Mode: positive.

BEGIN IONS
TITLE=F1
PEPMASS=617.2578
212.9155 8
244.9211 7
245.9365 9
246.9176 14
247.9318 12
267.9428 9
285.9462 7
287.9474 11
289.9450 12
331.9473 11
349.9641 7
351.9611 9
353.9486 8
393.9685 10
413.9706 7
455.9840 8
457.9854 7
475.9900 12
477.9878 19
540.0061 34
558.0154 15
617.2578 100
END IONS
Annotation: Best ion formula, uncertain: C30H42NaO12+. A better scan would help confirm this. Much of the strong signal is not assigned to this ion. tR 206 s.

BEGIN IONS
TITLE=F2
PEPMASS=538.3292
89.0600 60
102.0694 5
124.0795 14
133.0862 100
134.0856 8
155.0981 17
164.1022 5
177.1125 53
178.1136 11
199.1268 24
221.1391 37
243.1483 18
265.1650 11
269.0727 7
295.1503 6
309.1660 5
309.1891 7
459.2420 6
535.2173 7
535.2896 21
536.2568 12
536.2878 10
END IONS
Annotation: Low-mass fragments fit 133.0862 C6H13O3+, 89.0600 C4H9O2+. Commonly read as 133.0862 (polyethylene glycol unit), 89.0600 (polyethylene glycol unit), though other structures fit. Formula: undetermined. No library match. tR 202 s.

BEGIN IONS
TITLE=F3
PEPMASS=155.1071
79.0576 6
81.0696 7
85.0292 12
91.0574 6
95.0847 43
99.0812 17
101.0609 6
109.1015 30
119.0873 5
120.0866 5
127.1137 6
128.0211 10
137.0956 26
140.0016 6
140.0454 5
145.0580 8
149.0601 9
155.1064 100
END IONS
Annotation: C9H15O2+; most likely C9H14O2 as [M+H]+. No structure assigned. A better scan would help confirm this. tR 203 s.
Chance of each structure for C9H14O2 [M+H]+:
- 5-pent-1-enyloxolan-2-one, CCCC=CC1CCC(=O)O1 (13%)
- 5-(3-methylbut-1-enyl)oxolan-2-one, CC(C)C=CC1CCC(=O)O1 (4%)
- something else (83%)
Peak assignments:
- 155.1064 C9H15O2+ precursor
- 137.0956 C9H13O+ (H2O lost)
- 109.1015 C8H13+ (CH2O2 lost)
- 99.0812 C6H11O+ (C3H4O lost)
- 95.0847 C7H11+ (C2H4O2 lost)
- 85.0292 C4H5O2+ (C5H10 lost)
- 81.0696 C6H9+ (C3H6O2 lost)

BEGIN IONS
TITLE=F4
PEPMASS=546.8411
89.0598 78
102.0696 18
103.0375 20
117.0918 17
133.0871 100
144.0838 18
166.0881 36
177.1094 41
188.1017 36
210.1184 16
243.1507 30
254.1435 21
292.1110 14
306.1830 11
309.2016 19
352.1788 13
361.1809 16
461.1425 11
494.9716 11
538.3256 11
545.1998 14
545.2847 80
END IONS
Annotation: Low-mass fragments fit 89.0598 C4H9O2+. Commonly read as 89.0598 (polyethylene glycol unit), though other structures fit. Formula: undetermined. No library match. tR 203 s.

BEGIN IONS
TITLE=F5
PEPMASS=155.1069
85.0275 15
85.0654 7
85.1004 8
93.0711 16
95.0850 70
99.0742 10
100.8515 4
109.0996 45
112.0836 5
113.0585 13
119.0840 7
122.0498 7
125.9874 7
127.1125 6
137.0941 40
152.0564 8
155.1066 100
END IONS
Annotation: Ion formula C9H15O2+; adduct and structure open. A better scan would help confirm this. tR 202 s.

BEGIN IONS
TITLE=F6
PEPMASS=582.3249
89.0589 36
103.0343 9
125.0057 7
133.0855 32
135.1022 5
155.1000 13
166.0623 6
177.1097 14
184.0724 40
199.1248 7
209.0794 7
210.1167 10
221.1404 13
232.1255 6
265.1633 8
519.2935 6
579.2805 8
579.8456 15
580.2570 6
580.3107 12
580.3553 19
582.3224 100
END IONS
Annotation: Low-mass fragments fit 135.1022 C6H15O3+, 89.0589 C4H9O2+. Commonly read as 89.0589 (polyethylene glycol unit), though other structures fit. Formula: undetermined. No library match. tR 205 s.

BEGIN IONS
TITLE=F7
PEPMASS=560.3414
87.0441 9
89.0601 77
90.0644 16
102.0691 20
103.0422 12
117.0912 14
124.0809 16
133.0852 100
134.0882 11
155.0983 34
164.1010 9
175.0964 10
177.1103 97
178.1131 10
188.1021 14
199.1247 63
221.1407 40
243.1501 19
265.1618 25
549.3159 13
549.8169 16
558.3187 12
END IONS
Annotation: Best ion formula, uncertain: C28H50NO10+. A better scan would help confirm this. tR 204 s.

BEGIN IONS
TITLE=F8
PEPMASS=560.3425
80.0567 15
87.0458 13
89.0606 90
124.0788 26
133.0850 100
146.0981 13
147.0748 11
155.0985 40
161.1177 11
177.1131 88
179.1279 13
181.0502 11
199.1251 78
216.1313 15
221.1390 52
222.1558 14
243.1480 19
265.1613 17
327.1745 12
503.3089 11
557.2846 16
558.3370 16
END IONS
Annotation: Best ion formula, uncertain: C28H50NO10+. A better scan would help confirm this. tR 205 s.
